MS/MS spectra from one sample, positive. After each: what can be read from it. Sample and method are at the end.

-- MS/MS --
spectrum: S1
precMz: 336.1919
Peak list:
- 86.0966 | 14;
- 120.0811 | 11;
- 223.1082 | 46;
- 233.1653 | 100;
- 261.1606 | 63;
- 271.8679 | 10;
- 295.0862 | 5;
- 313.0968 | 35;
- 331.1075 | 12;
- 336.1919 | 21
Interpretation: Mass differences fit C2H5NO2 to 261.1606. Small ions: 120.0811 C8H10N+, 86.0966 C5H12N+. Candidate ion formulas, none certain: C17H26N3O4+ 0.49. CE 20.

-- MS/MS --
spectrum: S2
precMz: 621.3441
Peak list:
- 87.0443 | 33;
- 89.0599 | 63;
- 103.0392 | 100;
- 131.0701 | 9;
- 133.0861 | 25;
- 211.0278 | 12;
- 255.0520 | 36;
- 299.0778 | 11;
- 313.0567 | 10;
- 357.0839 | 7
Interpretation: Small ions: 133.0861 C6H13O3+, 131.0701 C6H11O3+, 103.0392 C4H7O3+, 89.0599 C4H9O2+, 87.0443 C4H7O2+. Commonly read as 133.0861 (polyethylene glycol unit), 89.0599 (polyethylene glycol unit), though other structures fit. CE 40.

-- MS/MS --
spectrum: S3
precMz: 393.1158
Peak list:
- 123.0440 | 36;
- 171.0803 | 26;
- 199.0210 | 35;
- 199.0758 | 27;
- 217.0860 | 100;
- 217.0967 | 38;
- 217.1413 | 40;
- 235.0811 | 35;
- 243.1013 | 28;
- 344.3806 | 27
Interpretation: Small ions: 171.0803 C12H11O+, 123.0440 C7H7O2+. CE 40.

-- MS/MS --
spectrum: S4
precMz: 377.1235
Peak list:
- 143.0853 | 5 [C11H11+];
- 171.0804 | 100 [C12H11O+]
Interpretation: Ion formula probably C19H21O8+. CE 40.

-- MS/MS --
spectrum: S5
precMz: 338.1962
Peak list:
- 60.0806 | 2 [C3H10N+];
- 85.0285 | 4 [C4H5O2+];
- 177.0909 | 5 [C11H13O2+];
- 191.1065 | 4 [C12H15O2+];
- 279.1224 | 8 [C15H19O5+];
- 297.0412 | 2;
- 297.0761 | 3;
- 315.0532 | 1;
- 315.1095 | 1;
- 338.1959 | 100 [precursor]
Interpretation: C18H28NO5+; most likely C18H27NO5 as [M+H]+. No structure assigned. This scan alone may not settle the call. CE 15.

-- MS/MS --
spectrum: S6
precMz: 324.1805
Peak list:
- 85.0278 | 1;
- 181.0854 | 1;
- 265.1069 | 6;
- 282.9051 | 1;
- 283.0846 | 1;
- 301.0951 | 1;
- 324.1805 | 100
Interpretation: Mass differences fit C3H9N to 265.1069. Candidate ion formulas, none certain: C17H26NO5+ 0.18. CE 10.

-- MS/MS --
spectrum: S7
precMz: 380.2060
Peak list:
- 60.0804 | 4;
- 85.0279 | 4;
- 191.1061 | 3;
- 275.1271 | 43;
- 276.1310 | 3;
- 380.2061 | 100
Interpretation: Ion formula probably C20H30NO6+. CE 20.

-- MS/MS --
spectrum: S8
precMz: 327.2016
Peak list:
- 58.0653 | 9;
- 85.0283 | 7 [C4H5O2+];
- 89.0599 | 100 [C4H9O2+ (*CCOCCO)];
- 98.9840 | 6;
- 133.0860 | 31 [C6H13O3+ (*CCOCCOCCO)];
- 191.0634 | 5;
- 267.0905 | 9;
- 270.0585 | 9;
- 280.9052 | 6;
- 309.1007 | 23
Interpretation: [M+H]+ of C14H30O8, probably heptaethylene glycol, OCCOCCOCCOCCOCCOCCOCCO. CE 30.
Ranked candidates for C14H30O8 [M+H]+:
- heptaethylene glycol, OCCOCCOCCOCCOCCOCCOCCO, p=72%
- not listed, p=28%

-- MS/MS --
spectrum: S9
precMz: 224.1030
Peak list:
- 114.0663 | 39 [C4H8N3O+];
- 114.9483 | 31;
- 132.9588 | 32;
- 136.0632 | 24 [C7H8N2O+•];
- 137.9642 | 19;
- 155.9748 | 24;
- 165.0898 | 50 [C8H11N3O+•];
- 178.0976 | 100 [C9H12N3O+];
- 193.0846 | 26 [C9H11N3O2+•];
- 224.1031 | 27 [precursor]
Interpretation: Ion formula probably C10H14N3O3+. CE 40.

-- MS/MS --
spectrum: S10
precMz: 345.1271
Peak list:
- 178.0323 | 8 [C9H8NOS+];
- 209.0745 | 1 [C10H13N2OS+];
- 314.0848 | 6 [C17H16NO3S+];
- 327.1170 | 1 [C18H19N2O2S+];
- 327.2012 | 1;
- 328.2049 | 2;
- 345.1271 | 100 [precursor]
Interpretation: Tentatively CNCCN1C(=O)C(O)C(c2ccc(O)cc2)Sc2ccccc21 (C18H20N2O3S, [M+H]+). CE 10.
Ranked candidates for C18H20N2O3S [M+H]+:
- CNCCN1C(=O)C(O)C(c2ccc(O)cc2)Sc2ccccc21, p=60%
- not listed, p=40%

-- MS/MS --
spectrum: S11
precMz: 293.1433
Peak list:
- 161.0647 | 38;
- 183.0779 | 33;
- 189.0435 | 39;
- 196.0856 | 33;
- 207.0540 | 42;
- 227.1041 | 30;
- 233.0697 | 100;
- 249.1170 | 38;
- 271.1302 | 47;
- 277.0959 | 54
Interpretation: Likely calcium adduct ion: CaC15H25O3+. CE 40.

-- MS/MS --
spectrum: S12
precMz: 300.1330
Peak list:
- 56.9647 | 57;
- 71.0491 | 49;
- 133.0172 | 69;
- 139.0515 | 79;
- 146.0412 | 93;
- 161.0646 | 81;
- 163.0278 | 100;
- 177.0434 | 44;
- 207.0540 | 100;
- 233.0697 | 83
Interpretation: Small ions: 71.0491 C4H7O+. CE 50.

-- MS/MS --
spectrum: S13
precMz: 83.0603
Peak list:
- 56.0499 | 87 [C3H6N+];
- 74.0965 | 11;
- 83.0603 | 100 [precursor]
Interpretation: Tentatively Fomepizole, Cc1cn[nH]c1 (C4H6N2, [M+H]+). CE 20.
Ranked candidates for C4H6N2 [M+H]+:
- Fomepizole, Cc1cn[nH]c1, p=61%
- 4-methylimidazole, Cc1cnc[nH]1, p=6%
- not listed, p=33%

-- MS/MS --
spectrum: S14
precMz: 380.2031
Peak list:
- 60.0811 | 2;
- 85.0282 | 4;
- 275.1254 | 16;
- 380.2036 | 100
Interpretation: Small ions: 85.0282 C4H5O2+, 60.0811 C3H10N+. Commonly read as 85.0282 (the acylcarnitine marker), though other structures fit. CE 15.

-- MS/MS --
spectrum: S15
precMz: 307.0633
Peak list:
- 276.0208 | 100 [C9H11ClN3O3S+]
Interpretation: Ion formula probably C10H16ClN4O3S+. CE 30.

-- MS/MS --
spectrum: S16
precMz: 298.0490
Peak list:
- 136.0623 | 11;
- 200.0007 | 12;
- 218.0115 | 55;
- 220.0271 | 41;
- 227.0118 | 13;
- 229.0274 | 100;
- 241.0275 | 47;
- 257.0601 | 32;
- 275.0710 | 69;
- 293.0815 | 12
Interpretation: No annotation. CE 25.

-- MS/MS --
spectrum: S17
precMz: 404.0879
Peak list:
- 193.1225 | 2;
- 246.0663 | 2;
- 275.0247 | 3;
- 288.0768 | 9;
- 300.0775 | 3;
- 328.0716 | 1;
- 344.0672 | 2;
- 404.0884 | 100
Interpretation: Mass differences fit C2H4O2 to 344.0672. Candidate ion formulas, none certain: C18H20ClNNaO6+ 0.09. CE 15.

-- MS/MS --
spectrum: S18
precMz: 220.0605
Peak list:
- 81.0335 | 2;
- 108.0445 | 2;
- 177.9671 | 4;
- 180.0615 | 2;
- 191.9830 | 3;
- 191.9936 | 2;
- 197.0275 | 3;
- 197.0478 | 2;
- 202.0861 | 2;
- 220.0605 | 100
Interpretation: Ion formula probably C11H10NO4+. This scan alone may not settle the call. CE 10.

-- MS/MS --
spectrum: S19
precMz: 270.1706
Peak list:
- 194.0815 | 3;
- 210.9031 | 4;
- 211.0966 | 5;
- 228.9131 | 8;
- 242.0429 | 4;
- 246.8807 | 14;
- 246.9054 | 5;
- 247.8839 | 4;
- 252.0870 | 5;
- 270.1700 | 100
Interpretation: Ion formula probably C14H24NO4+. This scan alone may not settle the call. CE 10.

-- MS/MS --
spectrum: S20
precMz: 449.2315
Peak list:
- 60.0801 | 9 [C3H10N+];
- 85.0277 | 28 [C4H5O2+];
- 125.0954 | 12 [C8H13O+];
- 130.0856 | 4 [C6H12NO2+];
- 144.1013 | 5 [C7H14NO2+];
- 227.1273 | 82 [C12H19O4+];
- 228.1306 | 6;
- 320.1886 | 6 [C15H30NO4S+];
- 348.1473 | 4 [C15H26NO6S+];
- 449.2314 | 100 [precursor]
Interpretation: C20H37N2O7S+; most likely C20H36N2O7S as [M+H]+. No structure assigned. CE 25.
Ranked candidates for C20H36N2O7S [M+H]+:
- CCCCCC(CC(=O)OC(CC(=O)[O-])C[N+](C)(C)C)SCC(NC(C)=O)C(=O)O (in silico), p=11%
- not listed, p=89%

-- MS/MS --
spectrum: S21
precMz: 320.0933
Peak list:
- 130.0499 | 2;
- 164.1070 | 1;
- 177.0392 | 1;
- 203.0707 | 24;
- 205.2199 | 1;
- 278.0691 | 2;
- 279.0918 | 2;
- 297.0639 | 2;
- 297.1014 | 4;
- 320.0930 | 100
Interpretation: Small ions: 164.1070 C10H14NO+, 130.0499 C5H8NO3+. Candidate ion formulas, none certain: C16H15FNO5+ 0.31. CE 10.

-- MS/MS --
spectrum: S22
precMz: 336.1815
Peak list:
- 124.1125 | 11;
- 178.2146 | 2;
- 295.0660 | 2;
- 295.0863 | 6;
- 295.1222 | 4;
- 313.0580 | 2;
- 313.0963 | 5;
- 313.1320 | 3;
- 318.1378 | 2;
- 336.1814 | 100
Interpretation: Composition C18H26NO5+; not identified further. This scan alone may not settle the call. CE 10.

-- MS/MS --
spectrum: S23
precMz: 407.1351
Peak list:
- 178.2287 | 3;
- 231.0634 | 4;
- 231.1011 | 14 [C14H15O3+];
- 255.1020 | 3 [C16H15O3+];
- 297.1122 | 2 [C18H17O4+];
- 366.0553 | 2;
- 371.1134 | 3 [C20H19O7+];
- 384.1440 | 4;
- 389.1229 | 2 [C20H21O8+];
- 407.1339 | 100 [precursor]
Interpretation: C20H23O9+; most likely C20H22O9 as [M+H]+. No structure assigned. This scan alone may not settle the call. CE 10.

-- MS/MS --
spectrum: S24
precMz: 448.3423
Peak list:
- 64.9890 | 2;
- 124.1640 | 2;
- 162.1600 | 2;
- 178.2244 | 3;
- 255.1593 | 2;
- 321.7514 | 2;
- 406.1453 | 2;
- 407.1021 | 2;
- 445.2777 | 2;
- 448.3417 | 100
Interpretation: Composition C27H46NO4+; not identified further. This scan alone may not settle the call. CE 10.

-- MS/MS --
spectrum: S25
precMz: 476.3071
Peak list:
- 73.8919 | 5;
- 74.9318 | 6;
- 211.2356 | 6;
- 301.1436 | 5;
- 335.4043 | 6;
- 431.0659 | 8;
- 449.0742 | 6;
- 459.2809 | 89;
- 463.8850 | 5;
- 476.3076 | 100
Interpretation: Mass differences fit NH3 to 459.2809. Candidate ion formulas, none certain: C33H38N3+ 0.16. CE 10.

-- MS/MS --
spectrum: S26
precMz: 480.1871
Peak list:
- 304.1546 | 95 [C17H22NO4+];
- 480.1866 | 100 [precursor]
Interpretation: Ion formula probably C23H30NO10+. CE 10.

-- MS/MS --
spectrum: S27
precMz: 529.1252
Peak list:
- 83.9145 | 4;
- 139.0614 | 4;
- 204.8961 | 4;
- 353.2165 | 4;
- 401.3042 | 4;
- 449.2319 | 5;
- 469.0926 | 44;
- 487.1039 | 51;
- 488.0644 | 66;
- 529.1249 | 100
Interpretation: Small ions: 139.0614 C5H7N4O+. CE 10.

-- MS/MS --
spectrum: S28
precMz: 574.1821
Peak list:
- 68.9973 | 3 [C3HO2+];
- 271.7024 | 3;
- 289.0828 | 3 [C14H13N2O5+];
- 304.0363 | 3;
- 398.1455 | 4;
- 400.2813 | 4;
- 401.1936 | 3 [C18H29N2O8+];
- 413.8345 | 3;
- 442.1399 | 10 [C17H24N5O7S+];
- 574.1817 | 100 [precursor]
Interpretation: C22H32N5O11S+; most likely C22H31N5O11S as [M+H]+. No structure assigned. This scan alone may not settle the call. CE 10.

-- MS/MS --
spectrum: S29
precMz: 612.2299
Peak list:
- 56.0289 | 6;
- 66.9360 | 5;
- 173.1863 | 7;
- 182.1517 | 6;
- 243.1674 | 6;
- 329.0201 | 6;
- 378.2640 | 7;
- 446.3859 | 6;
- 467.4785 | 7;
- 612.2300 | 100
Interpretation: Composition C28H38NO14+; not identified further. This scan alone may not settle the call. CE 10.

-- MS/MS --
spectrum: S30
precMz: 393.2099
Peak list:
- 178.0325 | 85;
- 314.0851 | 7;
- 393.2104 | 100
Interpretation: Ion formula probably C16H34NaO9+. This ion alone may not settle the call. CE 15.

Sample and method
Species named by the depositors: Homo sapiens
Project: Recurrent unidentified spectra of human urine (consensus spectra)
